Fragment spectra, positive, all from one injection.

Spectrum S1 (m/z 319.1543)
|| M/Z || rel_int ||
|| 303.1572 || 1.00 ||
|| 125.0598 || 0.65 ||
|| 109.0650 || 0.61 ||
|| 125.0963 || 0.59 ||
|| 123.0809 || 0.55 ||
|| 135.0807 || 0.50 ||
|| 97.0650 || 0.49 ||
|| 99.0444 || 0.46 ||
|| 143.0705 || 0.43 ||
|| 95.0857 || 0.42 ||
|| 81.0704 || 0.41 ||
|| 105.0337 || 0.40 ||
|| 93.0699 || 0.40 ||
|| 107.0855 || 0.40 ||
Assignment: Fragments with one fitting formula: 123.0809 C8H11O+, 107.0855 C8H11+, 99.0444 C5H7O2+, 95.0857 C7H11+, 93.0699 C7H9+, 81.0704 C6H9+. Observed at 2.4 min.

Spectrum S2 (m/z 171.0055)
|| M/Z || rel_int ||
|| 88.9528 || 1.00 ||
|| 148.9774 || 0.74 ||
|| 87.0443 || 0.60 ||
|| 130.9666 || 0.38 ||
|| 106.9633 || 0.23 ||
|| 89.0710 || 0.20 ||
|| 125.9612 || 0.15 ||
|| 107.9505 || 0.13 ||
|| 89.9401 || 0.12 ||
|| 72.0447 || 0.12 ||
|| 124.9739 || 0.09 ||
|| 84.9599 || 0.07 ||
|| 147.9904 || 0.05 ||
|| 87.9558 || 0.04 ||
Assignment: Fragments with one fitting formula: 87.0443 C4H7O2+. Observed at 7.8 min.

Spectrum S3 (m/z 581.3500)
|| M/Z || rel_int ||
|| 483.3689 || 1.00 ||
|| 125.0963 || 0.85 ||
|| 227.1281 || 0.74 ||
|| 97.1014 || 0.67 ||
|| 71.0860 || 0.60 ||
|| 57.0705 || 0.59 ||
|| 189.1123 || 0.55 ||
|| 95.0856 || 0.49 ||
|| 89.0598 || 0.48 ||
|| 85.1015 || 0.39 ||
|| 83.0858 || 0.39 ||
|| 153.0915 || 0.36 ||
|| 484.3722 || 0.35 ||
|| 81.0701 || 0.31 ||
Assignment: Likely the lipid PA 25:1;O2 (C28H53O10P, [M+H]+). Observed at 4.9 min.
Peak formulas, by exact mass: 57.0705 = C4H9+ | 71.0860 = C5H11+ | 81.0701 = C6H9+ | 83.0858 = C6H11+ | 85.1015 = C6H13+ | 89.0598 = C4H9O2+ | 95.0856 = C7H11+ | 97.1014 = C7H13+ | 125.0963 = C8H13O+ | 153.0915 = C9H13O2+ | 189.1123 = C9H17O4+ | 227.1281 = C12H19O4+ | 483.3689 = C28H51O6+ loss of H3PO4

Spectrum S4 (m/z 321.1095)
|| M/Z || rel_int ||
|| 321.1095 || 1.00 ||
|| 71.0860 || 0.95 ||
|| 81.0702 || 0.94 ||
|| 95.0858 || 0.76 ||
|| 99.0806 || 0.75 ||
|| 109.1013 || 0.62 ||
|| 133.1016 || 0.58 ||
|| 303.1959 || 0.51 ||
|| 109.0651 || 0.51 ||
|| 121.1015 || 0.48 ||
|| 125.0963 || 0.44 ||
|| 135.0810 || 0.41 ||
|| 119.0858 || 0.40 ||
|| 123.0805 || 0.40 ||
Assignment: Tentative composition C15H22KO5+. Observed at 3.7 min.
Peak formulas, by exact mass: 71.0860 = C5H11+ | 81.0702 = C6H9+ | 95.0858 = C7H11+ | 99.0806 = C6H11O+ | 109.0651 = C7H9O+ | 109.1013 = C8H13+ | 119.0858 = C9H11+ | 121.1015 = C9H13+ | 123.0805 = C8H11O+ | 125.0963 = C8H13O+ | 133.1016 = C10H13+ | 135.0810 = C9H11O+ | 321.1095 = precursor

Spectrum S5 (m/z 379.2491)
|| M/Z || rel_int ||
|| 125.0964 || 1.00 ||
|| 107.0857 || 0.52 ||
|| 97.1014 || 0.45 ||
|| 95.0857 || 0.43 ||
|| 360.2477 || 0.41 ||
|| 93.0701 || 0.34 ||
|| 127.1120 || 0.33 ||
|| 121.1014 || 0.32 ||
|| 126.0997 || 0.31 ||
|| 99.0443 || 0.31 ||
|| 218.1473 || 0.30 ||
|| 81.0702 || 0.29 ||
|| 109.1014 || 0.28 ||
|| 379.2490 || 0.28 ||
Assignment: C22H35O5+; most likely C22H34O5 as [M+H]+. No structure assigned. Observed at 2.8 min.
Peak formulas, by exact mass: 81.0702 = C6H9+ | 93.0701 = C7H9+ | 95.0857 = C7H11+ | 97.1014 = C7H13+ | 99.0443 = C5H7O2+ | 107.0857 = C8H11+ | 109.1014 = C8H13+ | 121.1014 = C9H13+ | 125.0964 = C8H13O+ | 127.1120 = C8H15O+ | 379.2490 = precursor

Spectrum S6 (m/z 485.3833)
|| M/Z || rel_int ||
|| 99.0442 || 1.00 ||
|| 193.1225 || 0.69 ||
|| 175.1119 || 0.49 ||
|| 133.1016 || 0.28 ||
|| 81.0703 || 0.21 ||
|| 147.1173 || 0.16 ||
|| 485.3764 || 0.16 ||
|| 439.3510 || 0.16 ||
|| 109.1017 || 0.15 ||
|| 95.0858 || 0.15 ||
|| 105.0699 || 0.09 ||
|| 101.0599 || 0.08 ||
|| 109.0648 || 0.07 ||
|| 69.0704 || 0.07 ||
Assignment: C26H54NaO6+; most likely C26H54O6 as [M+Na]+. No structure assigned. Another ion of the same compound would help confirm this. Observed at 5.5 min.
Peak formulas, by exact mass: 69.0704 = C5H9+ | 81.0703 = C6H9+ | 95.0858 = C7H11+ | 99.0442 = C5H7O2+ | 101.0599 = C5H9O2+ | 105.0699 = C8H9+ | 109.0648 = C7H9O+ | 109.1017 = C8H13+ | 133.1016 = C10H13+ | 147.1173 = C11H15+ | 175.1119 = C12H15O+ | 193.1225 = C12H17O2+ | 485.3764 = precursor

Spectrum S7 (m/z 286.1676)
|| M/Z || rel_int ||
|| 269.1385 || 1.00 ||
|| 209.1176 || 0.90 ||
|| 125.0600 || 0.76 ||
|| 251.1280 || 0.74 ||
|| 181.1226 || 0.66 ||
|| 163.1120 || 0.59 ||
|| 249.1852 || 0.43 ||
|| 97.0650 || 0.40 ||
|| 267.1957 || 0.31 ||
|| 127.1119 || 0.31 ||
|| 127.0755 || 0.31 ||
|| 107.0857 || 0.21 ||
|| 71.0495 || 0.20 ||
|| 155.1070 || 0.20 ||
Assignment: Fragments with one fitting formula: 107.0857 C8H11+, 71.0495 C4H7O+. Observed at 2.3 min.

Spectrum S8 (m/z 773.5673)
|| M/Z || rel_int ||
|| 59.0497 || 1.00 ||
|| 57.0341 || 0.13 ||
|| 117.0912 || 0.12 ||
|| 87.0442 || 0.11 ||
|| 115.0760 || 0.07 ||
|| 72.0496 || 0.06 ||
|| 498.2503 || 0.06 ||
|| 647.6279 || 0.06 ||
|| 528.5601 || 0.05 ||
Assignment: Likely CC(O)COC(C)COC(C)COC(C)COC(C)COC(C)COC(C)COC(C)COC(C)COC(C)COC(C)COC(C)COC(C)CO (C39H80O14, [M+H]+). Class: Organooxygen compounds. Observed at 5.9 min.
Candidates for C39H80O14 [M+H]+, with the chance of each: CC(O)COC(C)COC(C)COC(C)COC(C)COC(C)COC(C)COC(C)COC(C)COC(C)COC(C)COC(C)COC(C)CO (0.75) | not listed (0.25)
Peak formulas, by exact mass: 57.0341 = C3H5O+ | 59.0497 = C3H7O+ | 87.0442 = C4H7O2+ | 115.0760 = C6H11O2+ | 117.0912 = C6H13O2+

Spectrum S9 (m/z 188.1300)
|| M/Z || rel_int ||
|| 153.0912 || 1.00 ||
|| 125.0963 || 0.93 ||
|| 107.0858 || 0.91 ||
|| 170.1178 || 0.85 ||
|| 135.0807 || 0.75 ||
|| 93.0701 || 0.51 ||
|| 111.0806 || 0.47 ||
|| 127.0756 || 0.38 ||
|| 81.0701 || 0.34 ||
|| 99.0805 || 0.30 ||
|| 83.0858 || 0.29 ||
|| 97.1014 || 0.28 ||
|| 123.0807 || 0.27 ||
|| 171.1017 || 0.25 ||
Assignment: C9H18NO3+; most likely C9H17NO3 as [M+H]+. No structure assigned. Observed at 1.9 min.
Peak formulas, by exact mass: 81.0701 = C6H9+ | 83.0858 = C6H11+ | 93.0701 = C7H9+ loss of C2H9NO3 | 97.1014 = C7H13+ loss of C2H5NO3 | 99.0805 = C6H11O+ loss of C3H7NO2 | 107.0858 = C8H11+ loss of CH7NO3 | 111.0806 = C7H11O+ loss of C2H7NO2 | 123.0807 = C8H11O+ loss of CH7NO2 | 125.0963 = C8H13O+ loss of CH5NO2 | 127.0756 = C7H11O2+ loss of C2H7NO | 135.0807 = C9H11O+ loss of 2 H2O + NH3 | 153.0912 = C9H13O2+ loss of H2O + NH3 | 170.1178 = C9H16NO2+ loss of H2O | 171.1017 = C9H15O3+ loss of NH3

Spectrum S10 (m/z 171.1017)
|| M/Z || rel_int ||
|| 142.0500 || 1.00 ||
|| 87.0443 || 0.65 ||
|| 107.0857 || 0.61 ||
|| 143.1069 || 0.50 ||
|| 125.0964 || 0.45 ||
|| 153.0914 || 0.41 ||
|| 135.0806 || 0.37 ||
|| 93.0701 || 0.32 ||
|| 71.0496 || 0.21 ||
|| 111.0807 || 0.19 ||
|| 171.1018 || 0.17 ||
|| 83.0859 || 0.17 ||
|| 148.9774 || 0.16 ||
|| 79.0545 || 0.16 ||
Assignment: C9H15O3+; most likely C9H14O3 as [M+H]+. No structure assigned. Observed at 1.7 min.
Peak formulas, by exact mass: 71.0496 = C4H7O+ | 79.0545 = C6H7+ loss of C3H8O3 | 83.0859 = C6H11+ loss of C3H4O3 | 87.0443 = C4H7O2+ loss of C5H8O | 93.0701 = C7H9+ loss of C2H6O3 | 107.0857 = C8H11+ loss of CH2O2 + H2O | 111.0807 = C7H11O+ loss of C2H4O2 | 125.0964 = C8H13O+ loss of CH2O2 | 135.0806 = C9H11O+ loss of 2 H2O | 143.1069 = C8H15O2+ loss of CO | 153.0914 = C9H13O2+ loss of H2O | 171.1018 = precursor

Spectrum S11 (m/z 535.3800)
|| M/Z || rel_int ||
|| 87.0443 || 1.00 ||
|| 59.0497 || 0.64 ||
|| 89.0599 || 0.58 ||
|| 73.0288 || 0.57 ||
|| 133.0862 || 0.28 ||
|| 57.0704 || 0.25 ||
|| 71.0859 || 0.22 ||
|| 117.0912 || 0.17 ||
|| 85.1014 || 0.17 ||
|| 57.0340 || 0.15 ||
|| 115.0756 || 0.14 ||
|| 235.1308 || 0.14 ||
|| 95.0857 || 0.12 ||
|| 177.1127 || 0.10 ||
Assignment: Fragments with one fitting formula: 95.0857 C7H11+, 89.0599 C4H9O2+, 87.0443 C4H7O2+, 85.1014 C6H13+, 73.0288 C3H5O2+, 71.0859 C5H11+, 59.0497 C3H7O+, 57.0704 C4H9+, 57.0340 C3H5O+. Observed at 5.1 min.

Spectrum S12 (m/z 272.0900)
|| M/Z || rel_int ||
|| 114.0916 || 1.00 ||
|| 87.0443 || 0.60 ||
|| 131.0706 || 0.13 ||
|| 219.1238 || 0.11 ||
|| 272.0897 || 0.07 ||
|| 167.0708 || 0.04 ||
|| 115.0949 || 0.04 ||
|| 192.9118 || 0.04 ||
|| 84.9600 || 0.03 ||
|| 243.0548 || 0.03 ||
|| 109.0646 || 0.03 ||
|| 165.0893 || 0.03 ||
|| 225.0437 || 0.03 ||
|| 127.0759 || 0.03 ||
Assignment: Candidate ion formulas, none certain: C8H19NO7P+, score 0.14. Losses from the precursor: C2H8NO4P to 131.0706. Fragments with one fitting formula: 87.0443 C4H7O2+. Observed at 1.0 min.

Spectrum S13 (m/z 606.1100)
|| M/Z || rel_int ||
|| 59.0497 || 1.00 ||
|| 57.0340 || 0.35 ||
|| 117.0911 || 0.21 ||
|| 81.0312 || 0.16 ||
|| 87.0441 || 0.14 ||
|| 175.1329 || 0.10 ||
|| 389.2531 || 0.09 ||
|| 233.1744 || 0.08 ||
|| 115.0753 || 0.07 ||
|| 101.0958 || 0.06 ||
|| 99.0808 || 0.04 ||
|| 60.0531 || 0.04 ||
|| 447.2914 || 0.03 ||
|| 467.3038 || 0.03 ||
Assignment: Fragments with one fitting formula: 87.0441 C4H7O2+, 59.0497 C3H7O+, 57.0340 C3H5O+. Observed at 6.5 min.

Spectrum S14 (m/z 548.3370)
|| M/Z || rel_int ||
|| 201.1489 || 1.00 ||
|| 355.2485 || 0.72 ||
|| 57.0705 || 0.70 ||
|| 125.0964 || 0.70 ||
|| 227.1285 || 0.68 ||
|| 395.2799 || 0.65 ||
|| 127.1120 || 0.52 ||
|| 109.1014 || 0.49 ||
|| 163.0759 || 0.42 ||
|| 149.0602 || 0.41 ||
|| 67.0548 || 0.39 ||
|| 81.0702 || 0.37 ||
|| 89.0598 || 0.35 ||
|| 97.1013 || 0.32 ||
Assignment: Candidate ion formulas, none certain: C27H51NO8P+, score 0.12. Fragments with one fitting formula: 109.1014 C8H13+, 97.1013 C7H13+, 89.0598 C4H9O2+, 81.0702 C6H9+, 67.0548 C5H7+, 57.0705 C4H9+. Observed at 4.1 min.

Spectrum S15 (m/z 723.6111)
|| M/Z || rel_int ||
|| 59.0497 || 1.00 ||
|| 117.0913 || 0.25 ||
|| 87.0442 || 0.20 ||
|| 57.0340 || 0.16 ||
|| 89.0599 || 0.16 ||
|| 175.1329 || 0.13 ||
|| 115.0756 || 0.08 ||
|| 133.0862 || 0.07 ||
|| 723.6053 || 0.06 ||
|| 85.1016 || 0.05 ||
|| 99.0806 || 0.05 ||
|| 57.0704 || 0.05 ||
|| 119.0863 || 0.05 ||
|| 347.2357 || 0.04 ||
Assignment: Candidate ion formulas, none certain: C44H83O7+, score 0.38. Fragments with one fitting formula: 89.0599 C4H9O2+, 87.0442 C4H7O2+, 85.1016 C6H13+, 59.0497 C3H7O+, 57.0340 C3H5O+. Observed at 5.5 min.

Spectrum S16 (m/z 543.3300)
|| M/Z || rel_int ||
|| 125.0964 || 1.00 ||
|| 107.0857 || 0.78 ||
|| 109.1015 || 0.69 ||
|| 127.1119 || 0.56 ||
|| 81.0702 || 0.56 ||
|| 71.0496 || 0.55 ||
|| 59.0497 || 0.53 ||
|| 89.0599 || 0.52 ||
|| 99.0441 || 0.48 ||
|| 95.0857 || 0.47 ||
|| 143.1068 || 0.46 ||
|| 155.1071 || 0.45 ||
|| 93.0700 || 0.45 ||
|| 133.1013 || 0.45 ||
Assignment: Candidate ion formulas, none certain: C32H47O7+, score 0.22. Fragments with one fitting formula: 155.1071 C9H15O2+, 133.1013 C10H13+, 109.1015 C8H13+, 107.0857 C8H11+, 95.0857 C7H11+, 93.0700 C7H9+, 89.0599 C4H9O2+, 81.0702 C6H9+, 71.0496 C4H7O+, 59.0497 C3H7O+. Observed at 3.9 min.

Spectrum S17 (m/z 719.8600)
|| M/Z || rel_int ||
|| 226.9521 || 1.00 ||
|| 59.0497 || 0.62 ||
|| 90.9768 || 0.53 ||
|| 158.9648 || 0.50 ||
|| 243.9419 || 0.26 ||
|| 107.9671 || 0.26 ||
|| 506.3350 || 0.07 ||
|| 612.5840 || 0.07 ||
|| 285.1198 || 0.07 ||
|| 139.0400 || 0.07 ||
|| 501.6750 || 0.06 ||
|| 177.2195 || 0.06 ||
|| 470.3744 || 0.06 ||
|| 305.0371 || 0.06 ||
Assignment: Fragments with one fitting formula: 139.0400 C7H7O3+, 59.0497 C3H7O+. Observed at 7.6 min.

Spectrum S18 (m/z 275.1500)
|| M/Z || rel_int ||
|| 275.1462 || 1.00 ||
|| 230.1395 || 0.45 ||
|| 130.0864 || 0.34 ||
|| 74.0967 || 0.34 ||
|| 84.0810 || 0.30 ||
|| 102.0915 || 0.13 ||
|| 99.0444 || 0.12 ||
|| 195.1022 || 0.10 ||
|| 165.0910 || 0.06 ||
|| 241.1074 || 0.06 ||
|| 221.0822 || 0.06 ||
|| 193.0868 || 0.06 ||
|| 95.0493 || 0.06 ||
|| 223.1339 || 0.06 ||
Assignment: Fragments with one fitting formula: 99.0444 C5H7O2+, 84.0810 C5H10N+, 74.0967 C4H12N+. Observed at 1.4 min.

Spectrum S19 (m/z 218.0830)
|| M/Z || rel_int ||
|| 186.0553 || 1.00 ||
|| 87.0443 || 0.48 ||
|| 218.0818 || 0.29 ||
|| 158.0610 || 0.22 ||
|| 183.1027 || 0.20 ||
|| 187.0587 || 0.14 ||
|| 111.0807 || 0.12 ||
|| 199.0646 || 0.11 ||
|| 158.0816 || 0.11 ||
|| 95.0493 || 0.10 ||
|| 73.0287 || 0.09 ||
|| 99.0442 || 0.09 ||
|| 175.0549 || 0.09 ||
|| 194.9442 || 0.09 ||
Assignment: C12H12NO3+; most likely C12H11NO3 as [M+H]+. No structure assigned. Observed at 0.9 min.
Peak formulas, by exact mass: 73.0287 = C3H5O2+ | 87.0443 = C4H7O2+ | 95.0493 = C6H7O+ | 99.0442 = C5H7O2+ | 158.0610 = C10H8NO+ loss of C2H4O2 | 186.0553 = C11H8NO2+ loss of CH4O | 218.0818 = precursor

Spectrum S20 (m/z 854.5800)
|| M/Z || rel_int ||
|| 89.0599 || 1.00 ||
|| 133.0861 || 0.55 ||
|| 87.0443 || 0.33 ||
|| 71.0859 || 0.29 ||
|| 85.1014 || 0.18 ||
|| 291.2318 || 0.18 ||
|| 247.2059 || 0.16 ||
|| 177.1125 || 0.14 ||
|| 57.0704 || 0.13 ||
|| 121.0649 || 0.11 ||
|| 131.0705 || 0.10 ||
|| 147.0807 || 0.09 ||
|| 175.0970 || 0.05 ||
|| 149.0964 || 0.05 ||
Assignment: [M+NH4]+ of C43H80O15; a weak lead is CCCCCCCCCc1ccc(OCCOCCOCCOCCOCCOCCOCCOCCOCCOCCOCCOCCOCCOCCO)cc1 or something close to it. Class: Phenol ethers. Observed at 4.4 min.
Candidates for C43H80O15 [M+NH4]+, with the chance of each: CCCCCCCCCc1ccc(OCCOCCOCCOCCOCCOCCOCCOCCOCCOCCOCCOCCOCCOCCO)cc1 (0.33) | CCC(C)CCC(CC)c1ccc(OCCOCCOCCOCCOCCOCCOCCOCCOCCOCCOCCOCCOCCOCCO)cc1 (0.06) | CCCCCCC(C)(C)c1ccc(OCCOCCOCCOCCOCCOCCOCCOCCOCCOCCOCCOCCOCCOCCO)cc1 (0.04) | not listed (0.57)
Peak formulas, by exact mass: 57.0704 = C4H9+ | 71.0859 = C5H11+ | 85.1014 = C6H13+ | 87.0443 = C4H7O2+ | 89.0599 = C4H9O2+ | 121.0649 = C8H9O+ | 131.0705 = C6H11O3+ | 133.0861 = C6H13O3+ | 147.0807 = C10H11O+ | 149.0964 = C10H13O+ | 175.0970 = C8H15O4+ | 177.1125 = C8H17O4+ | 247.2059 = C17H27O+ | 291.2318 = C19H31O2+

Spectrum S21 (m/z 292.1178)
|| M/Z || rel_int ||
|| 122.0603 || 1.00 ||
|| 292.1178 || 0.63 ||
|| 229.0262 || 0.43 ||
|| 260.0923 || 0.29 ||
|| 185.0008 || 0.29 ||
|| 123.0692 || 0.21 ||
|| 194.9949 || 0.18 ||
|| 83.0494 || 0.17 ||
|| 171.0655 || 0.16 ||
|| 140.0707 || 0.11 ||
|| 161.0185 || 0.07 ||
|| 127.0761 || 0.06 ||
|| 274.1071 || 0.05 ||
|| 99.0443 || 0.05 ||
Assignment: Tentative composition C15H18NO5+. This scan alone may not settle the call. Observed at 0.5 min.
Peak formulas, by exact mass: 83.0494 = C5H7O+ | 99.0443 = C5H7O2+ | 122.0603 = C7H8NO+ | 127.0761 = C7H11O2+ | 140.0707 = C7H10NO2+ | 171.0655 = C8H11O4+ | 260.0923 = C14H14NO4+ loss of CH4O | 274.1071 = C15H16NO4+ loss of H2O | 292.1178 = precursor

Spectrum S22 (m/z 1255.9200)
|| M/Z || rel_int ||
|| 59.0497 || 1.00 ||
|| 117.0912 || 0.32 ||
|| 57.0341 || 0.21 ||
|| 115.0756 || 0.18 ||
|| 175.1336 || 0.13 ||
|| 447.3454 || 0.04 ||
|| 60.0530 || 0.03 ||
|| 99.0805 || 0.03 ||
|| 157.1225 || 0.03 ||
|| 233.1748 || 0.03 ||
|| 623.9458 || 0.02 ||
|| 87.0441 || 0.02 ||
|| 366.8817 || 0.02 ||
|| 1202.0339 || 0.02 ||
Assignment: [M+NH4]+ of C63H128O22; best candidate, uncertain: CC(O)COC(C)COC(C)COC(C)COC(C)COC(C)COC(C)COC(C)COC(C)COC(C)COC(C)COC(C)COC(C)COC(C)COC(C)COC(C)COC(C)COC(C)COC(C)COC(C)COC(C)CO. What was isolated is the M+1 isotope of that ion. Observed at 5.3 min.

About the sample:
Organism or sample type: Homo sapiens
Instrument: Q Exactive
Study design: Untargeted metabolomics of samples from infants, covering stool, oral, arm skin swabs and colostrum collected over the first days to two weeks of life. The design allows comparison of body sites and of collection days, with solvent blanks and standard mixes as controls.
Sample metadata: extract: ethanol-water (9:1); material: arm skin swab; time: day 5; method: C18 reverse phase, positive ESI, Q Exactive
Keywords: SEED, untargeted metabolomics, fecal
